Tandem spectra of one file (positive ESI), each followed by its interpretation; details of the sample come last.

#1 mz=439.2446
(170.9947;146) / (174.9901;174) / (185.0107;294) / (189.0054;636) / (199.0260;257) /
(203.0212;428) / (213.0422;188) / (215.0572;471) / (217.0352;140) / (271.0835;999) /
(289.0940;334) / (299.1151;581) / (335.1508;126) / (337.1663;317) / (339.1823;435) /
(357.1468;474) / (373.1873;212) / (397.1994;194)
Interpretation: Ion formula probably C25H36NaO5+. Another ion of the same compound would help confirm this. Some main peaks are unassigned, so the spectrum may be mixed. RT = 464 s

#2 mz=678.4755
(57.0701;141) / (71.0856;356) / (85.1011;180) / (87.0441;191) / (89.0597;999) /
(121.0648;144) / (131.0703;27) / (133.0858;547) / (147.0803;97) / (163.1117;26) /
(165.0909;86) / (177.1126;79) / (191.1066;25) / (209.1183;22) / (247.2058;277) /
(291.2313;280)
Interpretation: Tentatively CC(C)CCCCCCc1ccc(OCCOCCOCCOCCOCCOCCOCCOCCOCCOCCO)cc1 or a related isomer (C35H64O11, [M+NH4]+). (p = 0.52). RT = 466 s.
Candidates for C35H64O11 [M+NH4]+, with the chance of each: CCCCCCCCCc1ccc(OCCOCCOCCOCCOCCOCCOCCOCCOCCOCCO)cc1 (0.29); CCCCCCC(C)(C)c1ccc(OCCOCCOCCOCCOCCOCCOCCOCCOCCOCCO)cc1 (0.14); CC(C)C(C)CC(C)(C)c1ccc(OCCOCCOCCOCCOCCOCCOCCOCCOCCOCCO)cc1 (0.06); CC(C)CCCCCCc1ccc(OCCOCCOCCOCCOCCOCCOCCOCCOCCOCCO)cc1 (0.03); other (0.48)
Peaks: m/z 57.0701 C4H9+; m/z 71.0856 C5H11+; m/z 85.1011 C6H13+; m/z 87.0441 C4H7O2+; m/z 89.0597 C4H9O2+; m/z 121.0648 C8H9O+; m/z 133.0858 C6H13O3+; m/z 147.0803 C10H11O+; m/z 165.0909 C10H13O2+; m/z 177.1126 C8H17O4+; m/z 247.2058 C17H27O+; m/z 291.2313 C19H31O2+

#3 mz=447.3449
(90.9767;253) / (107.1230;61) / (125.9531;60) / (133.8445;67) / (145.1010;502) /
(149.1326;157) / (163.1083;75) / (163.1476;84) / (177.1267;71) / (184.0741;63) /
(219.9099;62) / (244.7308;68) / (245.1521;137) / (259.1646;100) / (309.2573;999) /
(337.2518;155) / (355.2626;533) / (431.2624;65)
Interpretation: Ion formula C28H47O4+; adduct and structure open. A better scan would help confirm this. Some main peaks are unassigned, so the spectrum may be mixed. RT = 470 s

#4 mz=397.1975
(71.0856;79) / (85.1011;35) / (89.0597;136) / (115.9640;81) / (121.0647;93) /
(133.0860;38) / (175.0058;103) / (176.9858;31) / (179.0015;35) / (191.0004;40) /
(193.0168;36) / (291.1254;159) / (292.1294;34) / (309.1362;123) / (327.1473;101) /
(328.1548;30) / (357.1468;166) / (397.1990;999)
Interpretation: Ion formula probably C22H30NaO5+. A better scan would help confirm this. RT = 471 s

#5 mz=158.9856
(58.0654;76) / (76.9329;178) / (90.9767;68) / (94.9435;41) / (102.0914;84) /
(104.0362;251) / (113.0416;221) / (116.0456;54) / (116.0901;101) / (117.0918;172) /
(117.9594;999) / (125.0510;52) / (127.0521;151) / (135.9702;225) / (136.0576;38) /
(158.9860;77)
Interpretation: Unknown. RT = 471 s

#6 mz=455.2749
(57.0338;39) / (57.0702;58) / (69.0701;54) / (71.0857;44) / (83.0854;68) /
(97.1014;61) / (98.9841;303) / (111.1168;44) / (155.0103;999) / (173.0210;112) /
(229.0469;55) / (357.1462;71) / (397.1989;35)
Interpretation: Tentatively the lipid LPG O-15:1 (C21H43O8P, [M+H]+). (p = 0.50). RT = 471 s.
Peaks: m/z 57.0702 C4H9+; m/z 69.0701 C5H9+; m/z 71.0857 C5H11+; m/z 83.0854 C6H11+; m/z 97.1014 C7H13+; m/z 98.9841 H4O4P+; m/z 111.1168 C8H15+; m/z 155.0103 C3H8O5P+; m/z 173.0210 C3H10O6P+; m/z 229.0469 C6H14O7P+

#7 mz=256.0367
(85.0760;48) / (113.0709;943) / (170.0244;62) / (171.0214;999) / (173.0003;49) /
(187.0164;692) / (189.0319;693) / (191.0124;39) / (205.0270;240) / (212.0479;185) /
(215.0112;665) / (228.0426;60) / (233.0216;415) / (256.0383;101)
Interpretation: Losses from the precursor: CO2 to 212.0479. Small ions: 113.0709 C5H9N2O+. RT = 472 s

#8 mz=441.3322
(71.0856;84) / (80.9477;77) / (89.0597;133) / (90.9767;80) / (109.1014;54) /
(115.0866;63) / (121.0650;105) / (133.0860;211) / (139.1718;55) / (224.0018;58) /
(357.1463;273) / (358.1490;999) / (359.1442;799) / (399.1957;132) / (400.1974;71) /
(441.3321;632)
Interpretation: Ion formula C27H46NaO3+; adduct and structure open. Another ion of the same compound would help confirm this. Some main peaks are unassigned, so the spectrum may be mixed. RT = 472 s

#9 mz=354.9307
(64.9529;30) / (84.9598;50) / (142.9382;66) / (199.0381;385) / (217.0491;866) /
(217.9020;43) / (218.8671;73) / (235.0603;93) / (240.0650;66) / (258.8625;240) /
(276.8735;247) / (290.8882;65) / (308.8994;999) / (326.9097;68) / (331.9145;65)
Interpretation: Likely inorganic or metal-containing ion. A better scan would help confirm this. (p = 0.78). RT = 473 s

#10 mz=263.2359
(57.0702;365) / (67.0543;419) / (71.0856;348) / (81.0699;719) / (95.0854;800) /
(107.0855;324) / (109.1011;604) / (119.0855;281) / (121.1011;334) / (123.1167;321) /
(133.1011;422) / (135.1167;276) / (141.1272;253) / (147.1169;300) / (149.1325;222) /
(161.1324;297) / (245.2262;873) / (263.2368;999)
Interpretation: Ion formula C18H31O+; adduct and structure open. Class: Fatty Acyls. (p = 1.00). RT = 474 s.
Peaks: m/z 57.0702 C4H9+; m/z 67.0543 C5H7+; m/z 71.0856 C5H11+; m/z 81.0699 C6H9+; m/z 95.0854 C7H11+; m/z 107.0855 C8H11+; m/z 109.1011 C8H13+; m/z 119.0855 C9H11+; m/z 121.1011 C9H13+; m/z 123.1167 C9H15+; m/z 133.1011 C10H13+; m/z 135.1167 C10H15+; m/z 141.1272 C9H17O+; m/z 147.1169 C11H15+; m/z 149.1325 C11H17+; m/z 161.1324 C12H17+; m/z 245.2262 C18H29+; m/z 263.2368 C18H31O+ precursor

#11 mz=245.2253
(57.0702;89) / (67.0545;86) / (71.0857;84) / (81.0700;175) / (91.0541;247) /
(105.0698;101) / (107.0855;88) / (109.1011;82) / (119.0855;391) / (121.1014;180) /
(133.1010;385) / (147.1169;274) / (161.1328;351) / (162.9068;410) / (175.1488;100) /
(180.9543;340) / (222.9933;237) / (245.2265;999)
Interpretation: Ion formula C18H29+; adduct and structure open. (p = 1.00). RT = 475 s.
Candidates for C18H30O [M+H-H2O]+, with the chance of each: octadeca-7,9,12,15-tetraen-6-ol, CCC=CCC=CCC=CC=CC(O)CCCCC (0.44); octadeca-3,6,10,12-tetraen-9-ol, CCC=CCC=CCC(O)C=CC=CCCCCC (0.06); octadeca-4,6,9,12-tetraen-3-ol, CCCCCC=CCC=CCC=CC=CC(O)CC (0.04); other (0.46)
Peaks: m/z 57.0702 C4H9+; m/z 67.0545 C5H7+; m/z 71.0857 C5H11+; m/z 81.0700 C6H9+; m/z 91.0541 C7H7+; m/z 105.0698 C8H9+; m/z 107.0855 C8H11+; m/z 109.1011 C8H13+; m/z 119.0855 C9H11+; m/z 121.1014 C9H13+; m/z 133.1010 C10H13+; m/z 147.1169 C11H15+; m/z 161.1328 C12H17+; m/z 175.1488 C13H19+; m/z 245.2265 C18H29+ precursor

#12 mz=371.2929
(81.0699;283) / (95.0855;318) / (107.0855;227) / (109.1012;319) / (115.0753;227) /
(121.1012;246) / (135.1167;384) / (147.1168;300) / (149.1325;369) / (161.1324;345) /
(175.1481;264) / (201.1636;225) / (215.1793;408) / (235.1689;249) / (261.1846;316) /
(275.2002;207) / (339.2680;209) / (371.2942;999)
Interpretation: Likely Methyl Deoxycholate, COC(=O)CCC(C)C1CCC2C3CCC4CC(O)CCC4(C)C3CC(O)C12C or a close isomer (C25H42O4, [M+H-2H2O]+). Class: Steroids and steroid derivatives. (p = 0.84). RT = 475 s.
Candidates, with the chance of each: Methyl Deoxycholate, COC(=O)CCC(C)C1CCC2C3CCC4CC(O)CCC4(C)C3CC(O)C12C as [M+H-2H2O]+ (0.48); COC(=O)CCC(C)C1CCC2C3C(O)CC4CC(O)CCC4(C)C3CCC12C as [M+H-2H2O]+ (0.06); COC(=O)CCC(C)C1CCC2C3CCC4C=CCCC4(C)C3CC(O)C12C as [M+H-H2O]+ (0.05); COC(=O)CCC(C)C1CCC2C3CCC4CC(O)CCC4(C)C3C(O)CC12C as [M+H-2H2O]+ (0.05); CC(CCC(=O)O)C1(C)CCC2C3C(O)CC4CC(O)CCC4(C)C3CCC21C as [M+H-2H2O]+ (0.03); other (0.33)
Peaks: m/z 81.0699 C6H9+; m/z 95.0855 C7H11+; m/z 107.0855 C8H11+; m/z 109.1012 C8H13+; m/z 115.0753 C6H11O2+; m/z 121.1012 C9H13+; m/z 135.1167 C10H15+; m/z 147.1168 C11H15+; m/z 149.1325 C11H17+; m/z 161.1324 C12H17+; m/z 175.1481 C13H19+; m/z 201.1636 C15H21+; m/z 215.1793 C16H23+; m/z 235.1689 C15H23O2+; m/z 261.1846 C17H25O2+; m/z 275.2002 C18H27O2+; m/z 339.2680 C24H35O+; m/z 371.2942 C25H39O2+ precursor

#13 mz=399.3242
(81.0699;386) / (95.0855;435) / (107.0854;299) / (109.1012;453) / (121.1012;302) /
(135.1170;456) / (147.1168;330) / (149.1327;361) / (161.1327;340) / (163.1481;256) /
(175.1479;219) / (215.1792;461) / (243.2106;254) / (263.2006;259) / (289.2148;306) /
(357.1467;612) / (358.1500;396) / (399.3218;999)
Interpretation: Small ions: 163.1481 C12H19+, 161.1327 C12H17+, 149.1327 C11H17+, 147.1168 C11H15+, 135.1170 C10H15+, 121.1012 C9H13+, 109.1012 C8H13+, 107.0854 C8H11+, 95.0855 C7H11+, 81.0699 C6H9+. RT = 475 s

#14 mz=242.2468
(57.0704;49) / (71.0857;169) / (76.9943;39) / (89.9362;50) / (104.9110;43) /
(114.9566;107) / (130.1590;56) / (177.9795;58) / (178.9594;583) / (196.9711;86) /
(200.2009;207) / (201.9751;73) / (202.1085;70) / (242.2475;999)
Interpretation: Likely formula C15H31NO ([M+H]+, ion C15H32NO+). RT = 476 s

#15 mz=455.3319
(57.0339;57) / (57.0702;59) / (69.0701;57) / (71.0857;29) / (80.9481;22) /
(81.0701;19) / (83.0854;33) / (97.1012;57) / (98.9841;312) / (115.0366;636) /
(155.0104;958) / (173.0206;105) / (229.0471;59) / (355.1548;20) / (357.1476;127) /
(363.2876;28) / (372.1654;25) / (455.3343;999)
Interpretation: Likely formula C24H48O6 ([M+Na]+, ion C24H48NaO6+). RT = 477 s

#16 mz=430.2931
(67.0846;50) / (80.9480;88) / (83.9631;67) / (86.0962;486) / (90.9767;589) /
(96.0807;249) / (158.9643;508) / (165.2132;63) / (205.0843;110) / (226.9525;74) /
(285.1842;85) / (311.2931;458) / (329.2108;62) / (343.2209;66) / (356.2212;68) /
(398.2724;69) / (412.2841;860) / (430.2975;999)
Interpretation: Ion formula C26H40NO4+; adduct and structure open. A better scan would help confirm this. RT = 477 s

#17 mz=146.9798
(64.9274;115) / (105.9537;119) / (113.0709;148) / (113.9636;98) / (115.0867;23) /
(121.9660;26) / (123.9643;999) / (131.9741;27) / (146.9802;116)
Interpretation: Likely inorganic or metal-containing ion. (p = 0.80). RT = 477 s

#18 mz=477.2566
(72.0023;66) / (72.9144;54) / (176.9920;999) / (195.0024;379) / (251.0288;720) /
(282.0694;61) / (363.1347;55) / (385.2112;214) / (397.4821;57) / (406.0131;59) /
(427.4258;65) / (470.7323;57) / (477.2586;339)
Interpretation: Tentatively the lipid LPG O-15:1 (C21H43O8P, [M+Na]+). (p = 0.59). RT = 478 s.
Peaks: m/z 176.9920 C3H7NaO5P+; m/z 195.0024 C3H9NaO6P+; m/z 251.0288 C6H13NaO7P+; m/z 385.2112 C18H35NaO5P+; m/z 477.2586 C21H43NaO8P+ precursor

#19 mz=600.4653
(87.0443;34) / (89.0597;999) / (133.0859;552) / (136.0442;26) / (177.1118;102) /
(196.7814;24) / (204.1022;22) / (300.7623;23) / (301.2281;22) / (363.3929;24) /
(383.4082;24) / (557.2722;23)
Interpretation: Likely Polidocanol, CCCCCCCCCCCCOCCOCCOCCOCCOCCOCCOCCOCCOCCO or a close isomer (C30H62O10, [M+NH4]+). (p = 0.87). RT = 479 s.
Candidates for C30H62O10 [M+NH4]+, with the chance of each: Polidocanol, CCCCCCCCCCCCOCCOCCOCCOCCOCCOCCOCCOCCOCCO (0.87); other (0.13)
Peaks: m/z 89.0597 C4H9O2+; m/z 133.0859 C6H13O3+; m/z 177.1118 C8H17O4+

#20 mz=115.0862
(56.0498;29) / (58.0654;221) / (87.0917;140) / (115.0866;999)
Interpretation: Tentatively 1,3-Dimethyl-2-imidazolidinone, CN1CCN(C)C1=O (C5H10N2O, [M+H]+). (p = 0.68). RT = 480 s.
Candidates for C5H10N2O [M+H]+, with the chance of each: 1,3-Dimethyl-2-imidazolidinone, CN1CCN(C)C1=O (0.68); 1-methylpiperazin-2-one, CN1CCNCC1=O (0.07); other (0.25)
Peaks: m/z 56.0498 C3H6N+; m/z 58.0654 C3H8N+; m/z 87.0917 C4H11N2+; m/z 115.0866 C5H11N2O+ precursor

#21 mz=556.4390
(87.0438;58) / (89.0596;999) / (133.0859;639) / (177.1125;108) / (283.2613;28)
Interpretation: Likely Octaethylene glycol monododecyl ether, CCCCCCCCCCCCOCCOCCOCCOCCOCCOCCOCCOCCO or a close isomer (C28H58O9, [M+NH4]+). (p = 0.71). RT = 480 s.
Candidates for C28H58O9 [M+NH4]+, with the chance of each: Octaethylene glycol monododecyl ether, CCCCCCCCCCCCOCCOCCOCCOCCOCCOCCOCCOCCO (0.71); other (0.29)
Peaks: m/z 87.0438 C4H7O2+; m/z 89.0596 C4H9O2+; m/z 133.0859 C6H13O3+; m/z 177.1125 C8H17O4+

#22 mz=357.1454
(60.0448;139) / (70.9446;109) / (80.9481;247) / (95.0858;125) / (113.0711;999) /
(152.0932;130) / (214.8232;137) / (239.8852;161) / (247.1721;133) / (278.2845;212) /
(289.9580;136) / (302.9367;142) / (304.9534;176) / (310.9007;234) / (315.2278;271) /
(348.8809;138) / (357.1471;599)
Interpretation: Small ions: 152.0932 C6H10N5+, 113.0711 C5H9N2O+, 95.0858 C7H11+, 60.0448 C2H6NO+. RT = 482 s

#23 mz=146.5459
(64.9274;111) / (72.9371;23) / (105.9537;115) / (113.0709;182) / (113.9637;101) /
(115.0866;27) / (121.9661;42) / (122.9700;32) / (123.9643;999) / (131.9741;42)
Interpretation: Likely inorganic or metal-containing ion. (p = 0.80). RT = 482 s

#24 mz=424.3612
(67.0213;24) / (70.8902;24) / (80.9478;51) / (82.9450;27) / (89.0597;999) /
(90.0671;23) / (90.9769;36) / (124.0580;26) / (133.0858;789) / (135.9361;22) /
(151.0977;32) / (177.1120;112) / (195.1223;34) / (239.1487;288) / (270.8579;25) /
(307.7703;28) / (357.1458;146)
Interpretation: Likely Laureth-5, CCCCCCCCCCCCOCCOCCOCCOCCOCCO or a close isomer (C22H46O6, [M+NH4]+). (p = 0.76). RT = 482 s.
Candidates for C22H46O6 [M+NH4]+, with the chance of each: Laureth-5, CCCCCCCCCCCCOCCOCCOCCOCCOCCO (0.48); CCCCCCCCCCC(C)OCCOCCOCCOCCOCCO (0.17); CCCCCCCCCC(CC)OCCOCCOCCOCCOCCO (0.09); CCCCCCCC(CCCC)OCCOCCOCCOCCOCCO (0.04); other (0.22)
Peaks: m/z 239.1487 C10H23O6+

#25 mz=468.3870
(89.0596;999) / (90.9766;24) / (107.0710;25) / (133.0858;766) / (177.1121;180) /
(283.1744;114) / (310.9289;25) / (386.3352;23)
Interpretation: Likely formula C24H50O7 ([M+NH4]+, ion C24H54NO7+). Class: Organooxygen compounds. (p = 0.89). RT = 483 s.
Candidates for C24H50O7 [M+NH4]+, with the chance of each: Hexaethylene glycol monododecyl ether, CCCCCCCCCCCCOCCOCCOCCOCCOCCOCCO (0.15); CCCCCCCCCCC(C)OCCOCCOCCOCCOCCOCCO (in silico) (0.05); CCCCCCCC(CCCC)OCCOCCOCCOCCOCCOCCO (0.04); other (0.76)
Peaks: m/z 283.1744 C12H27O7+

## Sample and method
Organism: Pan troglodytes
Instrument: Q Exactive
Preparation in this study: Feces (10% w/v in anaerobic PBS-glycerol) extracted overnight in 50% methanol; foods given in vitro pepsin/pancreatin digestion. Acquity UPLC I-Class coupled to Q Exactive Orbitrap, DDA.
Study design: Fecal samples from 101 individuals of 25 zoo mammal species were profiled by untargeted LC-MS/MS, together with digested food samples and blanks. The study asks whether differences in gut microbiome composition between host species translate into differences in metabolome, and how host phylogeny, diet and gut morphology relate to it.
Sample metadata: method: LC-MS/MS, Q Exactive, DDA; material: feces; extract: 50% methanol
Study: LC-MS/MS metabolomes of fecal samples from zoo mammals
